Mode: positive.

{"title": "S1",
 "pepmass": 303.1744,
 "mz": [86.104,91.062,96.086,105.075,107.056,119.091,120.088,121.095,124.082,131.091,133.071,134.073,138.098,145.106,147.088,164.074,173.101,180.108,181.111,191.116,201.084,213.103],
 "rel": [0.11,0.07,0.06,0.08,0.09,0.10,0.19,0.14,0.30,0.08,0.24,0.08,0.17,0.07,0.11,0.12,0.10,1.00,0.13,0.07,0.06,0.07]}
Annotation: Ion formula probably C17H23N2O3+. This scan alone may not settle the call. Much of the strong signal is not assigned to this ion. RT 3.7 min.

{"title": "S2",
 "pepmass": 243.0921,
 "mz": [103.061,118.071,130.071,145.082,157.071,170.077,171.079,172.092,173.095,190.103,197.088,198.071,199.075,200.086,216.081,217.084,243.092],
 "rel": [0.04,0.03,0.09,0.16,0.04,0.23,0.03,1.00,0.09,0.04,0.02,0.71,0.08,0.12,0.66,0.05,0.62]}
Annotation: Ion formula probably C17H11N2+. Possibly formed in the source. Much of the strong signal is not assigned to this ion. RT 3.8 min.

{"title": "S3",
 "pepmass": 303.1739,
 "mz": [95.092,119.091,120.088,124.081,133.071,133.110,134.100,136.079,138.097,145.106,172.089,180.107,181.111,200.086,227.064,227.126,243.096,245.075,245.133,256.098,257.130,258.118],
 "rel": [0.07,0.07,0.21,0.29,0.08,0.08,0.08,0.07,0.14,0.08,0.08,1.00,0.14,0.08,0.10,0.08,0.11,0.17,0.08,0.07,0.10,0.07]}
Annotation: Ion formula probably C17H23N2O3+. This scan alone may not settle the call. Much of the strong signal is not assigned to this ion. RT 3.8 min.

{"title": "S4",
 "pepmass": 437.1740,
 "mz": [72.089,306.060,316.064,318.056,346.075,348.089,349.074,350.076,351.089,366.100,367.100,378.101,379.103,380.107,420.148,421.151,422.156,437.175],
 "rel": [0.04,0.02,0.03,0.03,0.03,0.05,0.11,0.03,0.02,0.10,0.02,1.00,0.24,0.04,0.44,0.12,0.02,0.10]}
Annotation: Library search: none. No confident formula. Mass differences fit NH3 to 420.148, C3H9N to 378.101. RT 4.0 min.

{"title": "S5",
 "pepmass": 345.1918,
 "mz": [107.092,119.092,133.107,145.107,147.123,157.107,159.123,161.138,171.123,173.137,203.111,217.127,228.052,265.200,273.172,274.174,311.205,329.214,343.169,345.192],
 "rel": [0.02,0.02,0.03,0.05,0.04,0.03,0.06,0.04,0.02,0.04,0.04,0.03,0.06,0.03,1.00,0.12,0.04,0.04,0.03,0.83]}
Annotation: Likely formula C15H30O7 ([M+Na]+, ion C15H30NaO7+). This scan alone may not settle the call. Estimated probability 0.91. RT 4.0 min.
Assigned peaks: m/z 345.192 C15H30NaO7+ precursor | m/z 273.172 C14H25O5+ loss of CH5NaO2
Chance of each structure for C15H30O7 [M+Na]+: CC(O)COC(C)COC(C)COC(C)COCCC(=O)O 20% | CC(O)COC(C)COC(C)COC(C)COC(C)C(=O)O (in silico) 11% | CCCCOCCOCCOCCOCCOCCC(=O)O 6% | other 63%

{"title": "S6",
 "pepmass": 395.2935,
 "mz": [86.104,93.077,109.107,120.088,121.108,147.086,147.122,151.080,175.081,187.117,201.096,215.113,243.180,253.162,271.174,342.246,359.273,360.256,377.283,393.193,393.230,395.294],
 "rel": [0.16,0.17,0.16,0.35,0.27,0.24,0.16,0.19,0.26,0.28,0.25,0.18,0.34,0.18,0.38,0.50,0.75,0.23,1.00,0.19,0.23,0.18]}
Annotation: Likely formula C22H38N2O4 ([M+H]+, ion C22H39N2O4+). Much of the strong signal is not assigned to this ion. RT 4.0 min.

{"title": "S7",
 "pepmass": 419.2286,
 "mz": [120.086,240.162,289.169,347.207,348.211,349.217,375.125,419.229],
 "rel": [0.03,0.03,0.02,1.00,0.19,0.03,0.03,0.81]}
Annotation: Likely formula C18H36O9 ([M+Na]+, ion C18H36NaO9+). Class: Carboxylic acids and derivatives. Estimated probability 0.88. RT 4.0 min.
Chance of each structure for C18H36O9 [M+Na]+: CCCOCCOCCOCCOCCOCCOCCOCCC(=O)O 6% | O=C(O)CCOCCCOCCCOCCCOCCCOCC(O)CO (in silico) 4% | CC(C)OCCOCCOCCOCCOCCOCCOCCC(=O)O 4% | COCCOCCOCCOCCOCCCOCCCOCCC(=O)O (in silico) 3% | other 83%

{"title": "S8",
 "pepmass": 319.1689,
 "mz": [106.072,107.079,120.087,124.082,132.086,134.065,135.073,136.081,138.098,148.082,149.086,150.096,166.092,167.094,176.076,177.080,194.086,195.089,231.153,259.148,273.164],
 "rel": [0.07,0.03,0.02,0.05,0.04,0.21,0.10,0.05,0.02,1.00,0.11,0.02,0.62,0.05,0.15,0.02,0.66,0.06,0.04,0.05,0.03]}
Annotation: The ion is C17H23N2O4+. This scan alone may not settle the call. Much of the strong signal is not assigned to this ion. RT 4.1 min.

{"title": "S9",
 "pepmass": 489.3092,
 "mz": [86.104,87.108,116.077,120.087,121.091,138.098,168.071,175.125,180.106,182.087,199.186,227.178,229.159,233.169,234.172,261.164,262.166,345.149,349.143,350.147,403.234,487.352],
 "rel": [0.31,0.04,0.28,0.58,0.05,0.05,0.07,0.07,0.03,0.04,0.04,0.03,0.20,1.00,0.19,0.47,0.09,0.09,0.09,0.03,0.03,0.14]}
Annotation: Likely formula C26H40N4O5 ([M+H]+, ion C26H41N4O5+). Much of the strong signal is not assigned to this ion. RT 4.1 min.

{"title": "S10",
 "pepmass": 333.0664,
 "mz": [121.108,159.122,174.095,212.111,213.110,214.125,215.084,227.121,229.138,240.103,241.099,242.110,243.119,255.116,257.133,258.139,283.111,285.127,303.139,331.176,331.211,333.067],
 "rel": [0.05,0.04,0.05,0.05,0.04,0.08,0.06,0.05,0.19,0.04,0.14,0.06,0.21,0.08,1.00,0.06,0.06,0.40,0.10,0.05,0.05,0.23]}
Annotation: Ion formula probably C12H14N4NaO4S+. This scan alone may not settle the call. Much of the strong signal is not assigned to this ion. RT 4.1 min.

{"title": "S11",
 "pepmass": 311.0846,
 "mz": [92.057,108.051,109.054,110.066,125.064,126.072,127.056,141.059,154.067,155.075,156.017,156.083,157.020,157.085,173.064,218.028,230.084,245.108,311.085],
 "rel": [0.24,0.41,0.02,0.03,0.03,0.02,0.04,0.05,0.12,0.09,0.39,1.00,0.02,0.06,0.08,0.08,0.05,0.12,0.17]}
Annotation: [M+H]+ of C12H14N4O4S, probably Sulfadimethoxine, COc1cc(NS(=O)(=O)c2ccc(N)cc2)nc(OC)n1. Class: Benzene and substituted derivatives. Estimated probability 0.80. RT 4.1 min.
Assigned peaks: m/z 311.085 C12H15N4O4S+ precursor | m/z 218.028 C11H8NO2S+ loss of CH7N3O2 | m/z 173.064 C8H13O2S+ | m/z 156.083 C11H10N+ | m/z 154.067 C11H8N+
Chance of each structure for C12H14N4O4S [M+H]+: Sulfadimethoxine, COc1cc(NS(=O)(=O)c2ccc(N)cc2)nc(OC)n1 80% | Sulfadoxine, COc1ncnc(NS(=O)(=O)c2ccc(N)cc2)c1OC 8% | sulphamoprine, COc1cc(OC)nc(NS(=O)(=O)c2ccc(N)cc2)n1 7% | other 5%

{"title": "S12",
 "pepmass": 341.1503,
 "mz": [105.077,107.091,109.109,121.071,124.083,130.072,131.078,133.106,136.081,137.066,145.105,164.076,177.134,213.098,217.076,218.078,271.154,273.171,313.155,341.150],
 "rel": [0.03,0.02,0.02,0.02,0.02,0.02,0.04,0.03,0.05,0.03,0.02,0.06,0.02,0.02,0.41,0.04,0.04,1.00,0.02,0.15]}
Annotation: Ion formula probably C17H22N2NaO4+. Another ion of the same compound would help confirm this. Much of the strong signal is not assigned to this ion. RT 4.1 min.

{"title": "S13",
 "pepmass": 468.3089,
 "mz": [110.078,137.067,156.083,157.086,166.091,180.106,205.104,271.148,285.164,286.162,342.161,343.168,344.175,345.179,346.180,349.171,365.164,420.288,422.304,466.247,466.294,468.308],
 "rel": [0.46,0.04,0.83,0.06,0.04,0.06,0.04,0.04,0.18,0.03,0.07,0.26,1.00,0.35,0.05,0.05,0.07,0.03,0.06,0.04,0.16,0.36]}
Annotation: Ion formula probably C24H42N3O6+. This scan alone may not settle the call. Much of the strong signal is not assigned to this ion. RT 4.1 min.

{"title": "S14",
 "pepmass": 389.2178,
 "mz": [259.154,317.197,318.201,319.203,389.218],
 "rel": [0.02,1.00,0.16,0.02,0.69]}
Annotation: Ion formula probably C17H34NaO8+. Estimated probability 0.80. RT 4.2 min.
Chance of each structure for C17H34O8 [M+Na]+: CCCCOCCOCCOCCOCCOCCOCCC(=O)O 37% | other 63%

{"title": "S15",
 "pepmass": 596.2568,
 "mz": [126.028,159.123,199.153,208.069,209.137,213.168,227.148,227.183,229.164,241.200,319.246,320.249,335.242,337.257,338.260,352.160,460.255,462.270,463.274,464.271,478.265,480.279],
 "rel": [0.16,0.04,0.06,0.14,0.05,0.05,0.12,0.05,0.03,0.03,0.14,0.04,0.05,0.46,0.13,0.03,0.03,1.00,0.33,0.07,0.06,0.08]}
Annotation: Tentatively 3-Sulfocholyltaurine, CC(CCC(=O)NCCS(=O)(=O)O)C1CCC2C3C(O)CC4CC(OS(=O)(=O)O)CCC4(C)C3CC(O)C12C or a related isomer (C26H45NO10S2, [M+H]+). Class: Steroids and steroid derivatives. Estimated probability 0.52. RT 4.2 min.
Assigned peaks: m/z 227.183 C14H27S+ | m/z 227.148 C13H23OS+ | m/z 213.168 C13H25S+ | m/z 209.137 C13H21S+ | m/z 199.153 C12H23S+
Chance of each structure for C26H45NO10S2 [M+H]+: 3-Sulfocholyltaurine, CC(CCC(=O)NCCS(=O)(=O)O)C1CCC2C3C(O)CC4CC(OS(=O)(=O)O)CCC4(C)C3CC(O)C12C 40% | CC(CCC(=O)NCCS(=O)(=O)O)C1CCC2C3C(OS(=O)(=O)O)CC4CC(O)CCC4(C)C3CC(O)C12C 13% | CC(CCC(=O)NCCS(=O)(=O)O)C1CCC2C3C(OS(=O)(=O)O)C(O)C4CC(O)CCC4(C)C3CCC12C 6% | other 41%

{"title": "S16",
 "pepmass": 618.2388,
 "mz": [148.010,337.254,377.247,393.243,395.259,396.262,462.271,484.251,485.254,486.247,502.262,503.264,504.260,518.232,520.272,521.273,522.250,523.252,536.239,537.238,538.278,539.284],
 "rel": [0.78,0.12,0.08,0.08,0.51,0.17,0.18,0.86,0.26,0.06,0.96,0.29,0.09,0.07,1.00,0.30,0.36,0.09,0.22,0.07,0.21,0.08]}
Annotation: Tentatively 3-Sulfocholyltaurine, CC(CCC(=O)NCCS(=O)(=O)O)C1CCC2C3C(O)CC4CC(OS(=O)(=O)O)CCC4(C)C3CC(O)C12C or a related isomer (C26H45NO10S2, [M+Na]+). Class: Steroids and steroid derivatives. Estimated probability 0.51. RT 4.2 min.
Assigned peaks: m/z 522.250 C25H41NNaO7S+ loss of CH4O3S | m/z 520.272 C26H43NNaO6S+ loss of H2O4S
Chance of each structure for C26H45NO10S2 [M+Na]+: 3-Sulfocholyltaurine, CC(CCC(=O)NCCS(=O)(=O)O)C1CCC2C3C(O)CC4CC(OS(=O)(=O)O)CCC4(C)C3CC(O)C12C 13% | CC(CCC(=O)NCCS(=O)(=O)O)C1CCC2C3C(OS(=O)(=O)O)CC4CC(O)CCC4(C)C3CC(O)C12C 9% | CC(CCC(=O)NCCS(=O)(=O)O)C1CCC2C3C(OS(=O)(=O)O)C(O)C4CC(O)CCC4(C)C3CCC12C 7% | other 71%

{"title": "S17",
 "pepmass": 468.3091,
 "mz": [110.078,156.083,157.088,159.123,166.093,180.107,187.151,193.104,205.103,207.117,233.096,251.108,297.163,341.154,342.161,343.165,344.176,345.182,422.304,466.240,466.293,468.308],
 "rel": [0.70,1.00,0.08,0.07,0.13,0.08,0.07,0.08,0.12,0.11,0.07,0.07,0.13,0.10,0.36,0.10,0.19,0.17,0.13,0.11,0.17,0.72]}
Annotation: Ion formula probably C24H42N3O6+. This scan alone may not settle the call. RT 4.2 min.

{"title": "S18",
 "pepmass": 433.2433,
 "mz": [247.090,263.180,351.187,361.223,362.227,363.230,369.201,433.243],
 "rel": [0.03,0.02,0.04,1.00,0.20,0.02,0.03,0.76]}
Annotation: Likely formula C19H38O9 ([M+Na]+, ion C19H38NaO9+). Estimated probability 0.72. RT 4.2 min.
Chance of each structure for C19H38O9 [M+Na]+: CCCCOCCOCCOCCOCCOCCOCCOCCC(=O)O 23% | other 77%

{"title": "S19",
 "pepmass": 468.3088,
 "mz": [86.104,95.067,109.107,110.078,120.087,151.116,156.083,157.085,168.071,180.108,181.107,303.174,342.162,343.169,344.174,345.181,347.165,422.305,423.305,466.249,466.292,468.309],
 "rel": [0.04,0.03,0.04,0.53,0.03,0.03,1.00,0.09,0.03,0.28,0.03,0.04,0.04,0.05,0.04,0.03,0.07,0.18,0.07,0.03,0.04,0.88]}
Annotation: Likely formula C24H41N3O6 ([M+H]+, ion C24H42N3O6+). This scan alone may not settle the call. Estimated probability 0.73. RT 4.3 min.
Assigned peaks: m/z 468.309 C24H42N3O6+ precursor | m/z 422.305 C23H40N3O4+ loss of CH2O2 | m/z 156.083 C11H10N+

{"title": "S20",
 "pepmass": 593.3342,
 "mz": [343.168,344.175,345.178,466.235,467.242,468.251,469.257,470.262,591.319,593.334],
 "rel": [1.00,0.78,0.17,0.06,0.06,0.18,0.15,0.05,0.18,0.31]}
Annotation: Likely formula C33H44N4O6 ([M+H]+, ion C33H45N4O6+). Estimated probability 0.72. RT 4.4 min.
Assigned peaks: m/z 593.334 C33H45N4O6+ precursor | m/z 469.257 C28H37O6+ | m/z 468.251 C26H34N3O5+ | m/z 467.242 C28H35O6+ | m/z 466.235 C26H32N3O5+
Chance of each structure for C33H44N4O6 [M+H]+: CCC1=C(C)C(Cc2[nH]c(C=C3N=C(CC4NC(=O)C(C)C4CC)C(C)=C3CCC(=O)O)c(CCC(=O)O)c2C)NC1=O (in silico) 16% | other 84%

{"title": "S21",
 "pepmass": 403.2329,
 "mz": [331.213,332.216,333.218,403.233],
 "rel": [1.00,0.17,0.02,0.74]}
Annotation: Likely formula C18H36O8 ([M+Na]+, ion C18H36NaO8+). Estimated probability 0.85. RT 4.4 min.
Chance of each structure for C18H36O8 [M+Na]+: CC(O)COC(C)COC(C)COC(C)COC(C)COCCC(=O)O 30% | CCC(C)COCCOCCOCCOCCOCCOCCC(=O)O 12% | CC(O)COC(C)COC(C)COC(C)COC(C)COC(C)C(=O)O (in silico) 3% | other 55%

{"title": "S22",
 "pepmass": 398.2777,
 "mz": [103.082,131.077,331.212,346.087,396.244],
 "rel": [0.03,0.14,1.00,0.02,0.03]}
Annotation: Likely formula C18H36O8 ([M+NH4]+, ion C18H40NO8+). Another ion of the same compound would help confirm this. Estimated probability 0.78. RT 4.5 min.
Assigned peaks: m/z 331.212 C17H31O6+ loss of CH9NO2

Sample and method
Source: Mus musculus
Mass spectrometer: impact
This injection: infection phase: post; method: LC-MS C18 positive ESI, maXis Impact; latitude and longitude as deposited: 32.84 N, 117.26 W; treatment: Trypanosoma cruzi infection (CL+Luc); time: day 35 post-infection; material: feces; extract: 50% methanol; health: Chagas disease (infected)
